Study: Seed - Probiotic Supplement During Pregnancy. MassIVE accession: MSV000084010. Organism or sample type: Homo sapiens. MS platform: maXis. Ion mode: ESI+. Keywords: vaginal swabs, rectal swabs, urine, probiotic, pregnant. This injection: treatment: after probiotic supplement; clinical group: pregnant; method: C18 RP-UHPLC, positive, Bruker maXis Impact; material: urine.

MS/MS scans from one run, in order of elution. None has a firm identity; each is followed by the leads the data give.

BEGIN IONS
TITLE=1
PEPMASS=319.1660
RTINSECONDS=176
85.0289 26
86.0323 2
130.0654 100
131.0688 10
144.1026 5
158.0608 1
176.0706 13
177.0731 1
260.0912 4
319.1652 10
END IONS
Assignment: [M+H]+ of C17H22N2O4; best candidate, uncertain: C[N+](C)(C)CC(CC(=O)[O-])OC(=O)Cc1c[nH]c2ccccc12.
Ranked candidates for C17H22N2O4 [M+H]+: C[N+](C)(C)CC(CC(=O)[O-])OC(=O)Cc1c[nH]c2ccccc12, p=0.64; something else, p=0.36
Peak formulas, by exact mass: 319.1652 C17H23N2O4+ (precursor); 176.0706 C10H10NO2+; 144.1026 C7H14NO2+; 130.0654 C9H8N+; 85.0289 C4H5O2+

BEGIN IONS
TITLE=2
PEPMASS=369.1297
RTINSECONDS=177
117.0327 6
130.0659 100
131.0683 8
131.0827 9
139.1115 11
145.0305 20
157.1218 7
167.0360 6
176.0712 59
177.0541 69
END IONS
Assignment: Ion C16H21N2O8+, likely [M+NH4]+ of C16H17NO8; structure open. This scan alone may not settle the call.
Ranked candidates for C16H17NO8 [M+NH4]+: O=C(O)Cc1cn(C2OC(C(=O)O)C(O)C(O)C2O)c2ccccc12 (in silico), p=0.12; Indolylacetylglucuronide, O=C(Cc1c[nH]c2ccccc12)OC1OC(C(=O)O)C(O)C(O)C1O, p=0.05; something else, p=0.83
Peak formulas, by exact mass: 177.0541 C10H9O3+; 176.0712 C10H10NO2+; 157.1218 C9H17O2+; 139.1115 C9H15O+; 131.0827 C5H11N2O2+; 130.0659 C9H8N+

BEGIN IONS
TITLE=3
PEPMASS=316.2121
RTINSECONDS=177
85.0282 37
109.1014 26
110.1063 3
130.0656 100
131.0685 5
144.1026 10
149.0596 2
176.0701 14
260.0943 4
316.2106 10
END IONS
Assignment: Ranked ion formulas (unconfirmed): C16H30NO5+ (63% of fragment height). If right, neutral C16H29NO5, [M+H]+. Assuming C16H30NO5+: assigned ions: 144.1026 C7H14NO2+, 130.0656 C9H8N+, 109.1014 C8H13+, 85.0282 C4H5O2+.

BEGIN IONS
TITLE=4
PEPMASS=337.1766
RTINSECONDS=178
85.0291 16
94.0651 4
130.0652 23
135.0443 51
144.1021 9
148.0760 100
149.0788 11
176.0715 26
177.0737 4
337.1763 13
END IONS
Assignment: Best ion formula, uncertain: C17H25N2O5+.
Ranked candidates for C17H24N2O5 [M+H]+: C[N+](C)(C)CC(CC(=O)[O-])OC(=O)CCC(=O)Nc1ccccc1 (in silico), p=0.14; something else, p=0.86
Peak formulas, by exact mass: 337.1763 C17H25N2O5+ (precursor); 176.0715 C10H10NO2+; 148.0760 C9H10NO+; 144.1021 C7H14NO2+; 135.0443 C8H7O2+; 130.0652 C9H8N+; 94.0651 C6H8N+; 85.0291 C4H5O2+

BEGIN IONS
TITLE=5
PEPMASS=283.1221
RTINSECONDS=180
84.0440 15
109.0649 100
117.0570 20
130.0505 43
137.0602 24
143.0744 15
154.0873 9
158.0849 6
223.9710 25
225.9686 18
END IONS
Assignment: By mass alone: 137.0602 C8H9O2+, 109.0649 C7H9O+.

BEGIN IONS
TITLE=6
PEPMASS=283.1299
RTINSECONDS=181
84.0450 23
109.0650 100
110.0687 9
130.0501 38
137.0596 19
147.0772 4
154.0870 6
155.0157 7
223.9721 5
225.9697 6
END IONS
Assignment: Ion C13H19N2O5+, likely [M+H]+ of C13H18N2O5; structure open.
Peak formulas, by exact mass: 154.0870 C8H12NO2+; 137.0596 C8H9O2+; 130.0501 C5H8NO3+; 109.0650 C7H9O+; 84.0450 C4H6NO+

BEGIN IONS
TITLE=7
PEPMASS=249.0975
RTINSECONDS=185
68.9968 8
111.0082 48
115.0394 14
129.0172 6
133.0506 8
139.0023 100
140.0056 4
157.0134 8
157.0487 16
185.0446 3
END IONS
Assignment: Ion C10H17O7+, likely [M+H]+ of C10H16O7; structure open. Some main peaks are unassigned, so the spectrum may be mixed.

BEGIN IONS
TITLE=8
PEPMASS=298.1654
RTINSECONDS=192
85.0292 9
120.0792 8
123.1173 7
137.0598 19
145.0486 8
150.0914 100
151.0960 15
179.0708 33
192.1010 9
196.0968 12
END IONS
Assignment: Best ion formula, uncertain: C15H24NO5+. May be an in-source fragment.
Peak formulas, by exact mass: 196.0968 C10H14NO3+; 179.0708 C10H11O3+; 150.0914 C9H12NO+; 137.0598 C8H9O2+; 123.1173 C9H15+; 85.0292 C4H5O2+

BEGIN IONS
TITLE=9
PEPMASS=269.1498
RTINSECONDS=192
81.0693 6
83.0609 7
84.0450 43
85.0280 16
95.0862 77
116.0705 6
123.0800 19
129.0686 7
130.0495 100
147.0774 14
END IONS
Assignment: Ion C13H21N2O4+, likely [M+H]+ of C13H20N2O4; structure open. Likely class: Carboxylic acids and derivatives.
Peak formulas, by exact mass: 147.0774 C5H11N2O3+; 130.0495 C5H8NO3+; 123.0800 C8H11O+; 116.0705 C5H10NO2+; 95.0862 C7H11+; 85.0280 C4H5O2+; 84.0450 C4H6NO+; 83.0609 C4H7N2+; 81.0693 C6H9+

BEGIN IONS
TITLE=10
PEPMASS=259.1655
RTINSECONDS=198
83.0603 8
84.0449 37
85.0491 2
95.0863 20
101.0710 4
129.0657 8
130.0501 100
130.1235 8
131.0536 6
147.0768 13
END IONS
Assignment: Tentatively 4-methylhexanoylglutamine, CCC(C)CCC(=O)NC(CCC(N)=O)C(=O)O or a related isomer (C12H22N2O4, [M+H]+).
Ranked candidates for C12H22N2O4 [M+H]+: Gln-C7:0, CCCCCCC(=O)NC(CCC(N)=O)C(=O)O, p=0.30; 4-methylhexanoylglutamine, CCC(C)CCC(=O)NC(CCC(N)=O)C(=O)O, p=0.14; CC(C)CCCC(=O)NC(CCC(N)=O)C(=O)O (in silico), p=0.04; something else, p=0.52
Peak formulas, by exact mass: 147.0768 C5H11N2O3+; 130.1235 C7H16NO+; 130.0501 C5H8NO3+; 129.0657 C5H9N2O2+; 101.0710 C4H9N2O+; 95.0863 C7H11+; 84.0449 C4H6NO+; 83.0603 C4H7N2+

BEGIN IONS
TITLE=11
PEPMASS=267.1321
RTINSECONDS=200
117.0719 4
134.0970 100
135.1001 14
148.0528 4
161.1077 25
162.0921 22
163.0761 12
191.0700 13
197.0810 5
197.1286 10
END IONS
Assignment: Best ion formula, uncertain: C11H20N2NaO4+. This spectrum alone may not be enough to confirm it.
Ranked candidates for C11H20N2O4 [M+Na]+: CC(=O)NCCCCCC(NC(C)=O)C(=O)O (in silico), p=0.06; CC(=O)NC(CCCCN(C)C(C)=O)C(=O)O (in silico), p=0.05; something else, p=0.89
Peak formulas, by exact mass: 197.1286 C10H17N2O2+ (loss of CH3NaO2); 197.0810 C10H13O4+ (loss of CH7N2Na); 163.0761 C10H11O2+; 162.0921 C10H12NO+; 161.1077 C10H13N2+; 134.0970 C9H12N+

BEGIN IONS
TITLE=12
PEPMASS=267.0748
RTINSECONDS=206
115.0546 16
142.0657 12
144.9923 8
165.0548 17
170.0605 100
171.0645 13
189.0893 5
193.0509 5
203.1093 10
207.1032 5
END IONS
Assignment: Best ion formula, uncertain: C13H12N2NaO3+.
Ranked candidates for C13H12N2O3 [M+Na]+: 2-[3-(1H-indol-2-yl)prop-2-enoylamino]acetic acid, O=C(O)CNC(=O)C=Cc1cc2ccccc2[nH]1, p=0.15; Indolyl-3-acryloylglycine, O=C(O)CNC(=O)C=Cc1c[nH]c2ccccc12, p=0.05; something else, p=0.80
Peak formulas, by exact mass: 170.0605 C11H8NO+ (loss of C2H4NNaO2); 165.0548 C9H9O3+; 142.0657 C10H8N+; 115.0546 C9H7+

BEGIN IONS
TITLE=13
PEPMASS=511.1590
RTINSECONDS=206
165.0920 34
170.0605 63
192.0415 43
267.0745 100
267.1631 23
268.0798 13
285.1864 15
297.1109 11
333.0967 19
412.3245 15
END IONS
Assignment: Best ion formula, uncertain: C26H24N4NaO6+. This scan alone may not settle the call.
Peak formulas, by exact mass: 333.0967 C16H14N4NaO3+; 267.1631 C18H21NO+•; 267.0745 C13H12N2NaO3+; 170.0605 C11H8NO+; 165.0920 C10H13O2+

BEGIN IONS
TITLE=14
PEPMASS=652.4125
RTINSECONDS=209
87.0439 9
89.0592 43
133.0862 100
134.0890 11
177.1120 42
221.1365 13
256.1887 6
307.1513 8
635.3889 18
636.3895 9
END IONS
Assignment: Likely HO-PEG14-OH, OCCOCCOCCOCCOCCOCCOCCOCCOCCOCCOCCOCCOCCOCCO (C28H58O15, [M+NH4]+).
Ranked candidates for C28H58O15 [M+NH4]+: HO-PEG14-OH, OCCOCCOCCOCCOCCOCCOCCOCCOCCOCCOCCOCCOCCOCCO, p=0.84; something else, p=0.16
Peak formulas, by exact mass: 177.1120 C8H17O4+ from *CCOCCOCCOCCO; 133.0862 C6H13O3+ from *CCOCCOCCO; 89.0592 C4H9O2+ from *CCOCCO; 87.0439 C4H7O2+

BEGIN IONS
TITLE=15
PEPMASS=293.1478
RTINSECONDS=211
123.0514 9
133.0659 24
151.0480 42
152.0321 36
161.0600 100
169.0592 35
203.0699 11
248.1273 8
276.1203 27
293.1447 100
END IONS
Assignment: Precursor loses NH3 to 276.1203. Ranked ion formulas (unconfirmed): C13H22N2NaO4+ (55% of fragment height).

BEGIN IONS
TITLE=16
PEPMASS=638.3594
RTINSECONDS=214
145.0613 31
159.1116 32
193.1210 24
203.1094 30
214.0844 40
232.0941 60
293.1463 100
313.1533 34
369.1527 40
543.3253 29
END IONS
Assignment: By mass alone: 145.0613 C5H9N2O3+.

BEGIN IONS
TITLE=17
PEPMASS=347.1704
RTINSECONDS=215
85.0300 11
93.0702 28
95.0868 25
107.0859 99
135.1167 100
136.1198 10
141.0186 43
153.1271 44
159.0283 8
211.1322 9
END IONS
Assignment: Ion C16H27O8+, likely [M+H]+ of C16H26O8; structure open.
Peak formulas, by exact mass: 159.0283 C6H7O5+; 153.1271 C10H17O+; 141.0186 C6H5O4+; 135.1167 C10H15+; 107.0859 C8H11+; 93.0702 C7H9+

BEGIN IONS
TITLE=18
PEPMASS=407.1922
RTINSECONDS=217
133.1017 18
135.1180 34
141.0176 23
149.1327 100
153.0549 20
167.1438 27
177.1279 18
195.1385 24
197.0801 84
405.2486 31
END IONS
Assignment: Ion C18H31O10+, likely [M+H]+ of C18H30O10; structure open.
Peak formulas, by exact mass: 195.1385 C12H19O2+; 177.1279 C12H17O+; 167.1438 C11H19O+; 153.0549 C8H9O3+; 149.1327 C11H17+; 141.0176 C6H5O4+; 135.1180 C10H15+; 133.1017 C10H13+

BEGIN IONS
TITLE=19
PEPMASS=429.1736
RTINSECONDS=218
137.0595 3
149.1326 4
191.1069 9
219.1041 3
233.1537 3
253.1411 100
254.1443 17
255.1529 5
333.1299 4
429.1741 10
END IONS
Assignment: Ion C18H30NaO10+, likely [M+Na]+ of C18H30O10; structure open.
Peak formulas, by exact mass: 429.1741 C18H30NaO10+ (precursor); 253.1411 C12H22NaO4+; 191.1069 C12H15O2+

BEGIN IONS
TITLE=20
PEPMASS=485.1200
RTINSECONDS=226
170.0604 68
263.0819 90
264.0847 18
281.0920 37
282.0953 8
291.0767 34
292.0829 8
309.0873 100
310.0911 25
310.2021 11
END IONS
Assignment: Ion C23H21N2O10+, likely [M+H]+ of C23H20N2O10; structure open.
Ranked candidates for C23H20N2O10 [M+H]+: O=C(OC1OC(C(=O)O)C(O)C(O)C1O)c1cc2c([nH]c3ccccc32)c(-c2ccc(CO)o2)n1 (in silico), p=0.13; O=C(O)c1cc2c3ccccc3n(C3OC(C(=O)O)C(O)C(O)C3O)c2c(-c2ccc(CO)o2)n1 (in silico), p=0.03; something else, p=0.84
Peak formulas, by exact mass: 309.0873 C17H13N2O4+; 291.0767 C17H11N2O3+; 281.0920 C16H13N2O3+; 263.0819 C16H11N2O2+; 170.0604 C11H8NO+

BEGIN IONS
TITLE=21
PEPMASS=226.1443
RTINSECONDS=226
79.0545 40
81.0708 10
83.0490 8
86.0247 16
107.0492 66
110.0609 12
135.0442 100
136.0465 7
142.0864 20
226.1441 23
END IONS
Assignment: The ion is C12H20NO3+.
Peak formulas, by exact mass: 226.1441 C12H20NO3+ (precursor); 142.0864 C7H12NO2+ (loss of C5H8O); 110.0609 C6H8NO+; 107.0492 C7H7O+; 86.0247 C3H4NO2+; 83.0490 C5H7O+; 81.0708 C6H9+; 79.0545 C6H7+

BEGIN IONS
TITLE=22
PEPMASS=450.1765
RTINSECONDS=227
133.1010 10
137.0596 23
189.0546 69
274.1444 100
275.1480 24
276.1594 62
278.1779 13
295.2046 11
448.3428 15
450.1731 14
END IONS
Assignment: Ion C22H28NO9+, likely [M+H]+ of C22H27NO9; structure open. This scan alone may not settle the call.
Ranked candidates for C22H27NO9 [M+H]+: O=C(O)C1OC(Oc2cc(C=CC=CC(=O)N3CCCCC3)ccc2O)C(O)C(O)C1O, p=0.16; O=C(O)C1OC(Oc2ccc(C=CC=CC(=O)N3CCCCC3)cc2O)C(O)C(O)C1O (in silico), p=0.06; something else, p=0.78
Peak formulas, by exact mass: 450.1731 C22H28NO9+ (precursor); 276.1594 C16H22NO3+; 274.1444 C16H20NO3+; 189.0546 C11H9O3+; 137.0596 C8H9O2+; 133.1010 C10H13+

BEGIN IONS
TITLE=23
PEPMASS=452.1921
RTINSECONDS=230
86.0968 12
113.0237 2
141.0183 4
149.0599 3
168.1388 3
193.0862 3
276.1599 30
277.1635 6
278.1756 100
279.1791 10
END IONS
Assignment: Ion C22H30NO9+, likely [M+H]+ of C22H29NO9; structure open.
Peak formulas, by exact mass: 278.1756 C16H24NO3+; 276.1599 C16H22NO3+; 86.0968 C5H12N+

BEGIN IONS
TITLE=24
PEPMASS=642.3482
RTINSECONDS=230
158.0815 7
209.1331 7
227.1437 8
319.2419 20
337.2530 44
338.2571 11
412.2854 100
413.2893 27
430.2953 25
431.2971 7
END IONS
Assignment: Tentatively CC(CCC(=O)NCC(=O)O)C1CCC2C3C(O)CC4CC(OC5OC(C(=O)O)C(O)C(O)C5O)CCC4(C)C3CC(O)C12C or a related isomer (C32H51NO12, [M+H]+). Likely class: Steroids and steroid derivatives.
Ranked candidates for C32H51NO12 [M+H]+: CC(CCC(=O)NCC(=O)O)C1CCC2C3C(O)CC4CC(OC5OC(C(=O)O)C(O)C(O)C5O)CCC4(C)C3CC(O)C12C, p=0.41; CC(CCC(=O)NCC(=O)O)C1CCC2C3C(O)CC4CC(O)CCC4(C)C3CC(OC3OC(C(=O)O)C(O)C(O)C3O)C12C (in silico), p=0.04; CC(CCC(=O)NCC(=O)O)C1CCC2C3CCC4CC(OC5OC(C(=O)O)C(O)C(O)C5O)CC(O)C4(C)C3CC(O)C12C, p=0.04; something else, p=0.51
Peak formulas, by exact mass: 430.2953 C26H40NO4+; 412.2854 C26H38NO3+; 337.2530 C24H33O+; 319.2419 C24H31+; 227.1437 C16H19O+; 209.1331 C16H17+; 158.0815 C7H12NO3+

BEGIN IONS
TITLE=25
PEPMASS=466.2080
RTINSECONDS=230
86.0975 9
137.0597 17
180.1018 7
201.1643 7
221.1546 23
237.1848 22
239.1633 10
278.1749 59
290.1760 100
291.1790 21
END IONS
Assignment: Best ion formula, uncertain: C23H32NO9+.
Peak formulas, by exact mass: 290.1760 C17H24NO3+; 278.1749 C16H24NO3+; 237.1848 C15H25O2+; 221.1546 C14H21O2+; 201.1643 C15H21+; 180.1018 C10H14NO2+; 137.0597 C8H9O2+; 86.0975 C5H12N+

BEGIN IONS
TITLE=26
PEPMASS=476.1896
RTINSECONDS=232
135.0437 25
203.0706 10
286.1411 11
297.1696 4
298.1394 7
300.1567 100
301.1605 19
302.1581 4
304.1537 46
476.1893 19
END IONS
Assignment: Ion C22H31NNaO9+, likely [M+Na]+ of C22H31NO9; structure open. This ion alone may not settle the call.
Peak formulas, by exact mass: 476.1893 C22H31NNaO9+ (precursor); 300.1567 C16H23NNaO3+; 286.1411 C15H21NNaO3+; 203.0706 C12H11O3+; 135.0437 C8H7O2+

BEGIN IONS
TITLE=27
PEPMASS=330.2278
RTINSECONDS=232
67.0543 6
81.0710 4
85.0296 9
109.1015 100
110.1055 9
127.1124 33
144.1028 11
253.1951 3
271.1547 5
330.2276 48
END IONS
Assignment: Ion C17H32NO5+, likely [M+H]+ of C17H31NO5; structure open.
Peak formulas, by exact mass: 330.2276 C17H32NO5+ (precursor); 271.1547 C14H23O5+ (loss of C3H9N); 144.1028 C7H14NO2+; 127.1124 C8H15O+; 109.1015 C8H13+; 85.0296 C4H5O2+; 67.0543 C5H7+

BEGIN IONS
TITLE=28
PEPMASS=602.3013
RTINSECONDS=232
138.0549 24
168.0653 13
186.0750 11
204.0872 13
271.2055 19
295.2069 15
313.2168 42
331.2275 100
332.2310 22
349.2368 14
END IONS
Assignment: By mass alone: 138.0549 C7H8NO2+.

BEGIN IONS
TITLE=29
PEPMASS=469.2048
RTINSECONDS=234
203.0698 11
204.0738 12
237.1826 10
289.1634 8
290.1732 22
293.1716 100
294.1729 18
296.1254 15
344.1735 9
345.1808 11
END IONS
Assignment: Best ion formula, uncertain: C21H34NaO10+.

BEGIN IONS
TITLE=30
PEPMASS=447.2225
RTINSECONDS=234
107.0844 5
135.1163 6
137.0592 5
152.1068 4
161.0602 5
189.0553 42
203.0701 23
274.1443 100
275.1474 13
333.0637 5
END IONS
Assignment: Best ion formula, uncertain: C21H35O10+. This scan alone may not settle the call. Some main peaks are unassigned, so the spectrum may be mixed.

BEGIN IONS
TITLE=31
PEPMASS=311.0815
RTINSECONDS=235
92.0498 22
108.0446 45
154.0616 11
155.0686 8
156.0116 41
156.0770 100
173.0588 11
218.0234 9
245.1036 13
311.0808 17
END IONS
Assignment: Likely Sulfadimethoxine, COc1cc(NS(=O)(=O)c2ccc(N)cc2)nc(OC)n1 (C12H14N4O4S, [M+H]+).
Ranked candidates for C12H14N4O4S [M+H]+: Sulfadimethoxine, COc1cc(NS(=O)(=O)c2ccc(N)cc2)nc(OC)n1, p=0.79; sulphamoprine, COc1cc(OC)nc(NS(=O)(=O)c2ccc(N)cc2)n1, p=0.09; Sulfadoxine, COc1ncnc(NS(=O)(=O)c2ccc(N)cc2)c1OC, p=0.05; something else, p=0.07
Peak formulas, by exact mass: 311.0808 C12H15N4O4S+ (precursor); 245.1036 C12H13N4O2+ (loss of H2O2S); 218.0234 C6H8N3O4S+ from *S(=O)(=O)Nc1cc(OC)nc(OC)n1; 173.0588 C9H7N3O+•; 156.0770 C6H10N3O2+ from *Nc1cc(OC)nc(OC)n1; 156.0116 C6H6NO2S+ from *S(=O)(=O)c1ccc(N)cc1; 154.0616 C6H8N3O2+ from *Nc1cc(OC)nc(OC)n1; 108.0446 C6H6NO+; 92.0498 C6H6N+ from *c1ccc(N)cc1

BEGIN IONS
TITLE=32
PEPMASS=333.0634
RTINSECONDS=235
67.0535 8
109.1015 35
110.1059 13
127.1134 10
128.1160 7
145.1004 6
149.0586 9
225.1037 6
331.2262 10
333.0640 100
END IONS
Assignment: The ion is C12H14N4NaO4S+. This ion alone may not settle the call.

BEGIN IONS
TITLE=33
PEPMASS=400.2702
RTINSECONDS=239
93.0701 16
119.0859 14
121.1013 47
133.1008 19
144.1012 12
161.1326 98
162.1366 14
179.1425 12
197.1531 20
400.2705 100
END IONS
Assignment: Tentatively the lipid CAR 14:2;O2 (C21H37NO6, [M+H]+).
Peak formulas, by exact mass: 400.2705 C21H38NO6+ (precursor); 197.1531 C12H21O2+; 179.1425 C12H19O+; 161.1326 C12H17+; 144.1012 C7H14NO2+; 133.1008 C10H13+; 121.1013 C9H13+; 119.0859 C9H11+; 93.0701 C7H9+

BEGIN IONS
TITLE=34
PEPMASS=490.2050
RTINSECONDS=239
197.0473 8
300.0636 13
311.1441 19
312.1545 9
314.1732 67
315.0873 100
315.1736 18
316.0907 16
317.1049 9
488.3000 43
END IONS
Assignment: Best ion formula, uncertain: C23H33NNaO9+. This ion alone may not settle the call. Some main peaks are unassigned, so the spectrum may be mixed.
